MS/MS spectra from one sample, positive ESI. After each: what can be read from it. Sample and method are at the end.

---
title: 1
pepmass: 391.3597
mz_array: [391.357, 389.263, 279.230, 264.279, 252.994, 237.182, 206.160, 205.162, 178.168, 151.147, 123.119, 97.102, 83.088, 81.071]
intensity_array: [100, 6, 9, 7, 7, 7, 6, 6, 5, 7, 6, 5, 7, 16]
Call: By mass alone: 97.102 C7H13+, 81.071 C6H9+. It comes off at 337 s.

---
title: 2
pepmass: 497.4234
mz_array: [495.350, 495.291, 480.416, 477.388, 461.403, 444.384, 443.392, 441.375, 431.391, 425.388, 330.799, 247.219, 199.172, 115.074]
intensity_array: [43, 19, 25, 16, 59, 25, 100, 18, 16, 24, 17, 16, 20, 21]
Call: Neutral losses: 2 H2O to 461.403, 3 H2O to 443.392. It comes off at 342 s.

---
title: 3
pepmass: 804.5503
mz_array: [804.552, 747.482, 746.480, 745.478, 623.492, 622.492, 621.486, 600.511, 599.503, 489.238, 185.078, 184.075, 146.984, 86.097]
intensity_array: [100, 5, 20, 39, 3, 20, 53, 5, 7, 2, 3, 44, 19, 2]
ann: ["precursor", null, "C40H70NNaO8P+ (C4H10 lost)", "C41H71NaO8P+ (C3H9N lost)", null, null, null, null, null, "C25H39NaO6P+", null, null, "C4H4O4P+", "C5H12N+"]
Call: A weak lead: PC 36:4, C44H80NO8P, [M+Na]+. (p = 0.52). It comes off at 345 s.

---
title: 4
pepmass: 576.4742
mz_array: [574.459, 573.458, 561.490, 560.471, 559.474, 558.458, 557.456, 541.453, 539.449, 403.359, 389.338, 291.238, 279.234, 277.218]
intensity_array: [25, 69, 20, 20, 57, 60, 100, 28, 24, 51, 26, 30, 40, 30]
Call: Unknown. It comes off at 349 s.

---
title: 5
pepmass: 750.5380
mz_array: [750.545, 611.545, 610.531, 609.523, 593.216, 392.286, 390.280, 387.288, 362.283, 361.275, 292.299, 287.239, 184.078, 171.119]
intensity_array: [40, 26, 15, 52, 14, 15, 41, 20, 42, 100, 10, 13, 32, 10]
ann: ["precursor", null, "C37H73NO3P+", null, null, null, null, "C25H39O3+", null, "C23H37O3+", "C20H38N+", "C20H31O+", null, null]
Call: Tentative composition C43H77NO7P+. Class: Glycerophospholipids. (p = 0.84). It comes off at 360 s.

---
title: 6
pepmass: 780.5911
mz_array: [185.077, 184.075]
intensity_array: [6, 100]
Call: Ion C45H83NO7P+, likely [M+H]+ of C45H82NO7P; structure open. Class: Glycerophospholipids. (p = 0.88). It comes off at 362 s.

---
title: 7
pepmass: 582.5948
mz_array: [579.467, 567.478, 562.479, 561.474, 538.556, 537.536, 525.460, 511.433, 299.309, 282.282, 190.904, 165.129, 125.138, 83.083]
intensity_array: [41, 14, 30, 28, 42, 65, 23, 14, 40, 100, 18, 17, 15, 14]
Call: Tentative composition C36H76N3O2+. This scan alone may not settle the call. Much of the strong signal is not assigned to this ion. It comes off at 364 s.

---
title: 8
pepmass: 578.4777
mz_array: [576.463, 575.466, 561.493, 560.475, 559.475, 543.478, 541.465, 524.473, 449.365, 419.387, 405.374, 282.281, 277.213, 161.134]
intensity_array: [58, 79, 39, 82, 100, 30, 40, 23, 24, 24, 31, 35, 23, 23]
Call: Not annotated. It comes off at 366 s.

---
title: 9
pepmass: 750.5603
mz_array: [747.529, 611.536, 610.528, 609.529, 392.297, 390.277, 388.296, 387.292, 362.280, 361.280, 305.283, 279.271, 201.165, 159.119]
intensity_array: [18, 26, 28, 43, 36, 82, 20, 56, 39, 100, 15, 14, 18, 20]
ann: [null, null, "C37H73NO3P+", null, null, null, null, "C25H39O3+", "C19H41NO3P+", null, "C21H37O+", "C19H35O+", "C15H21+", null]
Call: Tentative composition C40H81NO9P+. This scan alone may not settle the call. (p = 0.65). It comes off at 366 s.

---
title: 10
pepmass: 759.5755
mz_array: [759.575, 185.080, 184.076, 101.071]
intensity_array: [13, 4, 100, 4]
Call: Likely the lipid PC 34:2 (C42H80NO8P, [M+H]+). What was isolated is the M+1 isotope of that ion. (p = 0.89). It comes off at 383 s.

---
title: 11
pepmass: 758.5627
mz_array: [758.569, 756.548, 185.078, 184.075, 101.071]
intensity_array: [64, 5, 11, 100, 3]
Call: A weak lead: PC 34:2, C42H80NO8P, [M+H]+. (p = 0.54). It comes off at 385 s.

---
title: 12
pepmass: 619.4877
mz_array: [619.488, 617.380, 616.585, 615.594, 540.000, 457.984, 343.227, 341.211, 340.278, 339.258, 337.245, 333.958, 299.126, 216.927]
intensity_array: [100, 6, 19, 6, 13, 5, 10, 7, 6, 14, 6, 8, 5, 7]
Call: Tentative composition C36H68NaO6+. Another ion of the same compound would help confirm this. It comes off at 386 s.

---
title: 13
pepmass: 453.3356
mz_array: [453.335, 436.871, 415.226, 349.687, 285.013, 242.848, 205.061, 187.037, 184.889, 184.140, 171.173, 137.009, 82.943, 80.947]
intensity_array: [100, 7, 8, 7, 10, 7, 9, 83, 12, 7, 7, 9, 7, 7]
ann: ["precursor", null, null, null, null, null, null, "C11H7O3+", null, null, "C11H23O+", null, null, null]
Call: Tentative composition C30H45O3+. (p = 0.69). It comes off at 392 s.

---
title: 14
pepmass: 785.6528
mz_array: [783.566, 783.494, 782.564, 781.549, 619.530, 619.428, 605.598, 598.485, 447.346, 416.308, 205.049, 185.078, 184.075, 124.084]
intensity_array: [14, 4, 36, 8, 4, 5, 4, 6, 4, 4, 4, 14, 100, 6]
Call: Likely the lipid SM 40:2;O2 (C45H89N2O6P, [M+H]+). (p = 0.75). It comes off at 398 s.

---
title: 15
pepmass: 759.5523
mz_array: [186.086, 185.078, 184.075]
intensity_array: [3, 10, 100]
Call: Tentative formulas, best first: C44H75N2O8+, score 0.09. It comes off at 399 s.

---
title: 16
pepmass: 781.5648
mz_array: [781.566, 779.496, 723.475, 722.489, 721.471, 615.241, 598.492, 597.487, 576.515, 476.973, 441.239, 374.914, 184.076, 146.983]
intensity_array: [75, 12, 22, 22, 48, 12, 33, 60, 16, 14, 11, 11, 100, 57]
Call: Neutral losses: C3H9N to 722.489. It comes off at 417 s.

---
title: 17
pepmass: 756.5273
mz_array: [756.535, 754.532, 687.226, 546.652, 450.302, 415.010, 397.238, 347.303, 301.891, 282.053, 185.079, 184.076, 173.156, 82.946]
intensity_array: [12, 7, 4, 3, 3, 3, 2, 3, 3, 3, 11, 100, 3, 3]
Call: Tentative formulas, best first: C41H74NO11+, score 0.11. It comes off at 427 s.

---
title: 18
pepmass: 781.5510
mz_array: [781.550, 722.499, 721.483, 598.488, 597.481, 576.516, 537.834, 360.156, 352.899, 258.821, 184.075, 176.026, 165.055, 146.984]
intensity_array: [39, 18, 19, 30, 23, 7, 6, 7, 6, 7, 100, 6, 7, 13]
ann: ["precursor", null, "C41H70O8P+ (C2H8N2 lost)", null, null, null, null, null, null, null, null, null, "C9H9O3+", "C4H4O4P+"]
Call: Tentative composition C43H78N2O8P+. It comes off at 429 s.

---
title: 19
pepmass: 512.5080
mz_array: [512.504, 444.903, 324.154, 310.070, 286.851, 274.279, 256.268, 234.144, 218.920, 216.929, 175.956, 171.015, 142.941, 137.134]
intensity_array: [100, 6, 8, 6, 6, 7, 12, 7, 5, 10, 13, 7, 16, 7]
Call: Tentative composition C32H66NO3+. This scan alone may not settle the call. It comes off at 435 s.

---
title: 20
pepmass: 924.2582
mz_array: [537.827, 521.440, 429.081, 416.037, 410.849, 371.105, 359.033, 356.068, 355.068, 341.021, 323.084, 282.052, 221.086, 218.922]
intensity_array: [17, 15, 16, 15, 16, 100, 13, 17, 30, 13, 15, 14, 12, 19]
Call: Likely siloxane background ion. This scan alone may not settle the call. (p = 0.90). It comes off at 437 s.

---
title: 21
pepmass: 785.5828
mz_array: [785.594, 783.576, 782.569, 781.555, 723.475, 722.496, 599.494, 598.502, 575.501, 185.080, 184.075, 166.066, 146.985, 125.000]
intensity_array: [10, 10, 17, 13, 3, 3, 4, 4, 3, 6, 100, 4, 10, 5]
ann: [null, null, null, null, null, null, null, null, null, null, null, null, "C4H4O4P+", null]
Call: Tentative composition C43H82N2O8P+. This scan alone may not settle the call. (p = 0.68). It comes off at 446 s.

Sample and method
Source: Homo sapiens
MS platform: maXis
Preparation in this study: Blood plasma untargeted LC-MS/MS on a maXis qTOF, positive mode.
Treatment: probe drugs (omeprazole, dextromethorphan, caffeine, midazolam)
Clinical group: before antibiotics
Method: LC-MS/MS positive mode maXis
Time: 005 min after dosing
Material: blood plasma
Study: INN - Drug Metabolism Blood
MassIVE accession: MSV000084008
